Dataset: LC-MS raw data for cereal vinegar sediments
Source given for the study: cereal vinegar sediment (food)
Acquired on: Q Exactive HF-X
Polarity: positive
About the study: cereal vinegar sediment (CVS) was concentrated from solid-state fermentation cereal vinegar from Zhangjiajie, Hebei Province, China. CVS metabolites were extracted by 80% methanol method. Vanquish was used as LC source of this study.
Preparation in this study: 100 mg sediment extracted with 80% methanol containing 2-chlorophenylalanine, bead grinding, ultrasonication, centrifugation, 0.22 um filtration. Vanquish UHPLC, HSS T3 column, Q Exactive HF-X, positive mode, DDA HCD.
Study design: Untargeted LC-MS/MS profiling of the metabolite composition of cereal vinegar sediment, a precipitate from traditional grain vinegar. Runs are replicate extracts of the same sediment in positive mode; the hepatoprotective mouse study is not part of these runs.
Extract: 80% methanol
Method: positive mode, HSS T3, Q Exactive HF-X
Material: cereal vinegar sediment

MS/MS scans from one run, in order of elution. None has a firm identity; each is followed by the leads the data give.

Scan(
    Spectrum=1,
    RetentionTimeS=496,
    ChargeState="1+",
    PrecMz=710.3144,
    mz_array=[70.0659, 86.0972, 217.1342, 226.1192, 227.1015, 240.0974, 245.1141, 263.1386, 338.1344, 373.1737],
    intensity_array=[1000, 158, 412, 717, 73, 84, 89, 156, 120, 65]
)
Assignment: Fragments with one fitting formula: 86.0972 C5H12N+, 70.0659 C4H8N+. Formula: undetermined. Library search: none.

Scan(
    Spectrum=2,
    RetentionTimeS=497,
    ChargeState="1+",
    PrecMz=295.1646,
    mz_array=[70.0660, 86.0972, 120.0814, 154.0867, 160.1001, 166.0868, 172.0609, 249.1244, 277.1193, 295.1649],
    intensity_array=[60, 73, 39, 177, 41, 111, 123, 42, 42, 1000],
    assignment=["C4H8N+", "C5H12N+", "C8H10N+ (C7H13NO4 lost)", "C8H12NO2+ (C7H11NO2 lost)", "C10H12N2+•", "C9H12NO2+ (C6H11NO2 lost)", "C7H10NO4+ (C8H13N lost)", "C13H17N2O3+ (C2H6O lost)", "", "precursor"]
)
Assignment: Ion C15H23N2O4+, likely [M+H]+ of C15H22N2O4; structure open.

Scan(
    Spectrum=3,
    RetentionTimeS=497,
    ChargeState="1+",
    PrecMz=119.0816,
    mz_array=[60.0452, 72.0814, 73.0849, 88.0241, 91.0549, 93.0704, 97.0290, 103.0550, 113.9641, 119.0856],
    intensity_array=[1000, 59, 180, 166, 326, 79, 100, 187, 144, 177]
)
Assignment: Tentative composition C4H11N2O2+. The call may need more than this one scan.

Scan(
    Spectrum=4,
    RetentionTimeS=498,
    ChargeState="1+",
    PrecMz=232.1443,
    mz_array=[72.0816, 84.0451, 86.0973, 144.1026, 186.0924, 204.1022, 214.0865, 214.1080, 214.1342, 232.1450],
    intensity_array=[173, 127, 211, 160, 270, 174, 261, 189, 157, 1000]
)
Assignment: Tentative composition C13H18N3O+.

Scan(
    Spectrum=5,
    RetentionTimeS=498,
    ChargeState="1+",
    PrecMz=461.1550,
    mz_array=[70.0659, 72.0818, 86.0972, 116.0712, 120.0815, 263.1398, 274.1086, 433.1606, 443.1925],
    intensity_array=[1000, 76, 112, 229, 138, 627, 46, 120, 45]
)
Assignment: Fragments with one fitting formula: 120.0815 C8H10N+, 116.0712 C5H10NO2+, 86.0972 C5H12N+, 70.0659 C4H8N+. Formula: undetermined. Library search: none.

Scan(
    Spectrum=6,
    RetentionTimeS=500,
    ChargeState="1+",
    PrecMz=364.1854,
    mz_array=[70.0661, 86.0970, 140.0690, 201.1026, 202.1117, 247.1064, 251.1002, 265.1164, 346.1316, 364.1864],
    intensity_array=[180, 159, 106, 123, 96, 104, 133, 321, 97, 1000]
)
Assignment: Fragments with one fitting formula: 86.0970 C5H12N+. Formula: undetermined. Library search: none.

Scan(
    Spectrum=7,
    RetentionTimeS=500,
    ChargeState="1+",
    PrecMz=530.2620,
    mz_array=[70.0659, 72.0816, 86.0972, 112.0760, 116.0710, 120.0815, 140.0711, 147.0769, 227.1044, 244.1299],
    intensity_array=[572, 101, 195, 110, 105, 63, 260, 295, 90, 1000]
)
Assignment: Fragments with one fitting formula: 147.0769 C5H11N2O3+, 140.0711 C7H10NO2+, 120.0815 C8H10N+, 116.0710 C5H10NO2+, 112.0760 C6H10NO+, 86.0972 C5H12N+, 72.0816 C4H10N+, 70.0659 C4H8N+. Formula: undetermined. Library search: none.

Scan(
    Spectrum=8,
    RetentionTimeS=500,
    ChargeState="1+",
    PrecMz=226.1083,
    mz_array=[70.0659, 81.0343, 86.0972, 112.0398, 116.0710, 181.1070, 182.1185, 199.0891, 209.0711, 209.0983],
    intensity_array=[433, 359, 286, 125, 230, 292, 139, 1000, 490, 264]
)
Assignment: Mass differences fit CO2 to 182.1185. Fragments with one fitting formula: 116.0710 C5H10NO2+, 112.0398 C5H6NO2+, 86.0972 C5H12N+, 81.0343 C5H5O+, 70.0659 C4H8N+. Formula: undetermined. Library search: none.

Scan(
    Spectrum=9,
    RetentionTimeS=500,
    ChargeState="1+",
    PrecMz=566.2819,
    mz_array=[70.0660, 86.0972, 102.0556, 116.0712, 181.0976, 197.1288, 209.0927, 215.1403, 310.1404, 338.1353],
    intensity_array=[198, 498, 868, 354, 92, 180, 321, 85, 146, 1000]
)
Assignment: Fragments with one fitting formula: 116.0712 C5H10NO2+, 102.0556 C4H8NO2+, 86.0972 C5H12N+, 70.0660 C4H8N+. Formula: undetermined. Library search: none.

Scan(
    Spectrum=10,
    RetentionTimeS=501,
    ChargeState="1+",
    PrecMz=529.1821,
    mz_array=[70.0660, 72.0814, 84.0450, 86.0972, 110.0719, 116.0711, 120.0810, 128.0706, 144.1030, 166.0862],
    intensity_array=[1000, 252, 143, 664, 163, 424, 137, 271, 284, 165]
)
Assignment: Fragments with one fitting formula: 144.1030 C7H14NO2+, 128.0706 C6H10NO2+, 120.0810 C8H10N+, 116.0711 C5H10NO2+, 110.0719 C5H8N3+, 86.0972 C5H12N+, 84.0450 C4H6NO+, 72.0814 C4H10N+. Formula: undetermined. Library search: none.

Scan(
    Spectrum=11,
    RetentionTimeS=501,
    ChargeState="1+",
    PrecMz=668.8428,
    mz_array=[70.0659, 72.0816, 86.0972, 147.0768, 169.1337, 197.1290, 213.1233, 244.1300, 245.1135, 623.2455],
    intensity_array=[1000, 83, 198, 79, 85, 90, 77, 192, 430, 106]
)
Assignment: Fragments with one fitting formula: 147.0768 C5H11N2O3+, 86.0972 C5H12N+, 72.0816 C4H10N+, 70.0659 C4H8N+. Formula: undetermined. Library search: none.

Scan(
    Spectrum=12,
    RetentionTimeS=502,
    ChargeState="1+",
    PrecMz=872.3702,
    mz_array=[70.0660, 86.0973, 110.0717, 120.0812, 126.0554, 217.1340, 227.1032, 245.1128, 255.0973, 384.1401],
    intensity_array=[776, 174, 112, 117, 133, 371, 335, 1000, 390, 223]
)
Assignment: Fragments with one fitting formula: 126.0554 C6H8NO2+, 120.0812 C8H10N+, 110.0717 C5H8N3+, 86.0973 C5H12N+, 70.0660 C4H8N+. Formula: undetermined. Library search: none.

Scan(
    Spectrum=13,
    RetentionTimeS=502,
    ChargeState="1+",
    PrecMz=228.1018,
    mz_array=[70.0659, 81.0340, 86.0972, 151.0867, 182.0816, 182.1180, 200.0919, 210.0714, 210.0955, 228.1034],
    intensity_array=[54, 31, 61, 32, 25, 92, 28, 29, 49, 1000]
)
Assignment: Tentative composition C14H14NO2+.

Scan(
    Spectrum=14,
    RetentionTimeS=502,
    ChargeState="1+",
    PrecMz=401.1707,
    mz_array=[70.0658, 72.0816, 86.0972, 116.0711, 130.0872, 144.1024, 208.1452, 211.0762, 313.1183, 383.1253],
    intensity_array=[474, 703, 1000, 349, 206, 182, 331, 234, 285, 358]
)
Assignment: Fragments with one fitting formula: 144.1024 C7H14NO2+, 130.0872 C6H12NO2+, 116.0711 C5H10NO2+, 86.0972 C5H12N+, 72.0816 C4H10N+, 70.0658 C4H8N+. Formula: undetermined. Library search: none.

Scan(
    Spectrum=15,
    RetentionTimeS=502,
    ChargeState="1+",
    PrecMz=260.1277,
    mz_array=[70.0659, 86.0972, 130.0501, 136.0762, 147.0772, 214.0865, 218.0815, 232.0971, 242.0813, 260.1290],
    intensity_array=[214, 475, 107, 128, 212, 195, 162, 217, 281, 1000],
    assignment=["C4H8N+ (C11H10O3 lost)", "C5H12N+ (C10H6O3 lost)", "C5H8NO3+ (C10H10 lost)", "C8H10NO+ (C7H8O2 lost)", "", "C13H12NO2+ (C2H6O lost)", "C12H12NO3+ (C3H6 lost)", "C13H14NO3+ (C2H4 lost)", "", "precursor"]
)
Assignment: Tentative composition C15H18NO3+.
